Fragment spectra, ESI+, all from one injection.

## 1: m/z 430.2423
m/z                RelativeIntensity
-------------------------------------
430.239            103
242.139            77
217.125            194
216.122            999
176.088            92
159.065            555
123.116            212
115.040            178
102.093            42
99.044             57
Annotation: [M+H]+ of C21H35NO8, probably COC(=O)CCC(=O)OCCN1C(C)(C)CC(OC(=O)CCC(=O)OC)CC1(C)C. Estimated probability 0.78. Retention time: 252 s.
Peak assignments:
  99.044 C5H7O2+
  102.093 C5H12NO+
  115.040 C5H7O3+ (piece *C(=O)CCC(=O)OC)
  123.116 C9H15+
  159.065 C7H11O4+ (piece *CCOC(=O)CCC(=O)OC)
  216.122 C10H18NO4+
  242.139 C12H20NO4+
  430.239 precursor
Candidates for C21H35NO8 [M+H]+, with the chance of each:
  COC(=O)CCC(=O)OCCN1C(C)(C)CC(OC(=O)CCC(=O)OC)CC1(C)C 0.78
  something else 0.22

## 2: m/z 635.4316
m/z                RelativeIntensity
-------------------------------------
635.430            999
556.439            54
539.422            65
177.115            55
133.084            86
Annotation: Ion C31H64NaO11+, likely [M+Na]+ of C31H64O11; structure open. Another ion of the same compound would help confirm this. Estimated probability 0.70. Retention time: 494 s.
Peak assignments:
  133.084 C6H13O3+
  539.422 C30H60NaO6+ (CH4O5 lost)
  635.430 precursor

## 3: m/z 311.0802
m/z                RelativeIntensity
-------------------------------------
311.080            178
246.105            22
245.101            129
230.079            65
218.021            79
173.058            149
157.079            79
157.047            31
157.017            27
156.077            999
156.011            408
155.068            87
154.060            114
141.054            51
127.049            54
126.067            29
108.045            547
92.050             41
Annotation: [M+H]+ of C12H14N4O4S, probably Sulfadimethoxine, COc1cc(NS(=O)(=O)c2ccc(N)cc2)nc(OC)n1. Likely class: Benzene and substituted derivatives. Estimated probability 0.78. Retention time: 290 s.
Peak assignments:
  92.050 C6H6N+ (piece *c1ccc(N)cc1)
  108.045 C6H6NO+
  127.049 C5H7N2O2+
  141.054 C7H9O3+
  154.060 C6H8N3O2+ (piece *Nc1cc(OC)nc(OC)n1)
  156.011 C6H6NO2S+ (piece *S(=O)(=O)c1ccc(N)cc1)
  156.077 C6H10N3O2+ (piece *Nc1cc(OC)nc(OC)n1)
  245.101 C12H13N4O2+ (H2O2S lost)
  311.080 precursor
Candidates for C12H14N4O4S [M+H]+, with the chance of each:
  Sulfadimethoxine, COc1cc(NS(=O)(=O)c2ccc(N)cc2)nc(OC)n1 0.78
  sulphamoprine, COc1cc(OC)nc(NS(=O)(=O)c2ccc(N)cc2)n1 0.09
  Sulfadoxine, COc1ncnc(NS(=O)(=O)c2ccc(N)cc2)c1OC 0.05
  something else 0.08

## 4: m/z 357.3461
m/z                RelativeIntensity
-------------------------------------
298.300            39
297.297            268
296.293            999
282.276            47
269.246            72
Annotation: Tentatively 3-(hexadecanoylamino)-N,N-dimethylpropan-1-amine oxide, CCCCCCCCCCCCCCCC(=O)NCCC[N+](C)(C)[O-] or a related isomer (C21H44N2O2, [M+H]+). Likely class: Fatty Acyls. Estimated probability 0.63. Retention time: 475 s.
Peak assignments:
  269.246 C17H33O2+ (C4H12N2 lost)
  282.276 C18H36NO+ (C3H9NO lost)
  296.293 C19H38NO+ (C2H7NO lost)
Candidates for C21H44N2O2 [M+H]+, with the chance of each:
  3-(hexadecanoylamino)-N,N-dimethylpropan-1-amine oxide, CCCCCCCCCCCCCCCC(=O)NCCC[N+](C)(C)[O-] 0.63
  something else 0.37

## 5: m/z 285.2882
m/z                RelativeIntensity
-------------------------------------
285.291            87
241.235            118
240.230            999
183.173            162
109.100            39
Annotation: Tentatively N-[3-(Dimethylamino)propyl]dodecanamide, CCCCCCCCCCCC(=O)NCCCN(C)C or a related isomer (C17H36N2O, [M+H]+). Estimated probability 0.67. Retention time: 380 s.
Peak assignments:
  183.173 C12H23O+
  240.230 C15H30NO+ (C2H7N lost)
  285.291 precursor
Candidates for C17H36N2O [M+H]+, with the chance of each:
  N-[3-(Dimethylamino)propyl]dodecanamide, CCCCCCCCCCCC(=O)NCCCN(C)C 0.67
  something else 0.33

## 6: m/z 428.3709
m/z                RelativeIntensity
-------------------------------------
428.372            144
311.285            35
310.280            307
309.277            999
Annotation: Tentatively CCCCCCCCC=CCCCCCCCC(=O)OCC[N+](C)(CCO)CCO or a related isomer (C25H50NO4, [M]+). Estimated probability 0.59. Retention time: 501 s.
Peak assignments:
  309.277 C20H37O2+
  428.372 precursor
Candidates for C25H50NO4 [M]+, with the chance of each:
  CCCCCCCCC=CCCCCCCCC(=O)OCC[N+](C)(CCO)CCO 0.59
  something else 0.41

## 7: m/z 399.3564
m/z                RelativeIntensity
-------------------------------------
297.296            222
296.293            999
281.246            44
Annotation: [M+H]+ of C23H46N2O3; probably pendecamaine, CCCCCCCCCCCCCCCC(=O)NCCC[N+](C)(C)CC(=O)[O-] or a near isomer. Likely class: Carboxylic acids and derivatives. Estimated probability 0.80. Retention time: 469 s.
Peak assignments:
  281.246 C18H33O2+
  296.293 C19H38NO+
Candidates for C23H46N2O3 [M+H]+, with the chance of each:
  pendecamaine, CCCCCCCCCCCCCCCC(=O)NCCC[N+](C)(C)CC(=O)[O-] 0.80
  something else 0.20

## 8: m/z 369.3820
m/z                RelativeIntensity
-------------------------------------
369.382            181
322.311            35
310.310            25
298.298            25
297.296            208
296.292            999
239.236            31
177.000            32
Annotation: [M+H]+ of C23H48N2O; probably Stearamidopropyl dimethylamine, CCCCCCCCCCCCCCCCCC(=O)NCCCN(C)C or a near isomer. Likely class: Fatty Acyls. This scan alone may not settle the call. Estimated probability 0.72. Retention time: 490 s.
Peak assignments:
  296.292 C19H38NO+ (C4H11N lost)
  369.382 precursor
Candidates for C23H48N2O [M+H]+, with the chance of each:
  Stearamidopropyl dimethylamine, CCCCCCCCCCCCCCCCCC(=O)NCCCN(C)C 0.72
  something else 0.28

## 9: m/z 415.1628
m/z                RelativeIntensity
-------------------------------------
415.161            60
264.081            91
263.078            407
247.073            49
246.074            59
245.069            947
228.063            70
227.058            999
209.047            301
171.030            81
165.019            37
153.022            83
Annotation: Tentatively Noscapine, COc1ccc2c(c1OC)C(=O)OC2C1c2c(cc3c(c2OC)OCO3)CCN1C or a related isomer (C22H23NO7, [M+H]+). The selected precursor is its M+1 isotope peak. Estimated probability 0.53. Retention time: 264 s.

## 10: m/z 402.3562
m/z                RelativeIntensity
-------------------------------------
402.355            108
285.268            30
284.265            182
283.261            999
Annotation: [M]+ of C23H48NO4; probably 2-hexadecanoyloxyethyl-bis(2-hydroxyethyl)-methylazanium, CCCCCCCCCCCCCCCC(=O)OCC[N+](C)(CCO)CCO or a near isomer. Estimated probability 0.70. Retention time: 489 s.
Peak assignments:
  283.261 C18H35O2+
  402.355 precursor
Candidates, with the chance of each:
  2-hexadecanoyloxyethyl-bis(2-hydroxyethyl)-methylazanium, CCCCCCCCCCCCCCCC(=O)OCC[N+](C)(CCO)CCO as [M]+ 0.70
  2-[2-[2-(methylamino)ethoxy]ethoxy]ethyl hexadecanoate, CCCCCCCCCCCCCCCC(=O)OCCOCCOCCNC as [M+H]+ 0.03
  something else 0.27

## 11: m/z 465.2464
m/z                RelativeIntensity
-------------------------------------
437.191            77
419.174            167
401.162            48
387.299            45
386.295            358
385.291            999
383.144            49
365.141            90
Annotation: Tentatively CCCCCCCCCCCCOCCOCCOCCOCCOS(=O)(=O)O or a related isomer (C20H42O8S, [M+Na]+). Estimated probability 0.66. Retention time: 481 s.
Peak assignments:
  385.291 C20H42NaO5+ (SO3 lost)
Candidates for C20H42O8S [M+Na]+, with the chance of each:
  CCCCCCCCCCCCOCCOCCOCCOCCOS(=O)(=O)O 0.66
  something else 0.34

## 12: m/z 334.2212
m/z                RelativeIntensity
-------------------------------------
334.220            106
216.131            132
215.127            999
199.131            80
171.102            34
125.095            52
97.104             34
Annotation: Formula candidates: C16H32NO6+ 0.49. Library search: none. Retention time: 231 s.

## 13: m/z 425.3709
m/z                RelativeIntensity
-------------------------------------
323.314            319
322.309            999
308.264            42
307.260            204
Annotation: [M+H]+ of C25H48N2O3; probably CCCCCCCCC=CCCCCCCCC(=O)NCCC[N+](C)(C)CC(=O)O or a near isomer. Estimated probability 0.70. Retention time: 481 s.
Peak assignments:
  307.260 C20H35O2+
  322.309 C21H40NO+
Candidates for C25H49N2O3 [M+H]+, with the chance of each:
  CCCCCCCCC=CCCCCCCCC(=O)NCCC[N+](C)(C)CC(=O)O 0.70
  something else 0.30

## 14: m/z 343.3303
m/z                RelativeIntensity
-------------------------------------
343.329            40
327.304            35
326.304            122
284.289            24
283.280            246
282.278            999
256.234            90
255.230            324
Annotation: Ion C20H43N2O2+, likely [M+H]+ of C20H42N2O2; structure open. Estimated probability 0.99. Retention time: 458 s.
Peak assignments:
  255.230 C16H31O2+ (C4H12N2 lost)
  282.278 C18H36NO+ (C2H7NO lost)
  326.304 C20H40NO2+ (NH3 lost)
  343.329 precursor
Candidates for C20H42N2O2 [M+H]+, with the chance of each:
  N-[2-(2-hydroxyethylamino)ethyl]hexadecanamide, CCCCCCCCCCCCCCCC(=O)NCCNCCO 0.30
  CCCCCCCCCCCCCCCC(=O)N(CCN)CCO (in silico) 0.09
  something else 0.61

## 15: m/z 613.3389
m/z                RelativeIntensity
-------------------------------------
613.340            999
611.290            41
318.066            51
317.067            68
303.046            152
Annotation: Ion formula C26H54NaO14+; adduct and structure open. Another ion of the same compound would help confirm this. Retention time: 248 s.

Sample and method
Study organism: Homo sapiens
Instrument: maXis
Material: child mattress dust
Health: asthma
Data set: Mattress Dust
Tags: asthma
MassIVE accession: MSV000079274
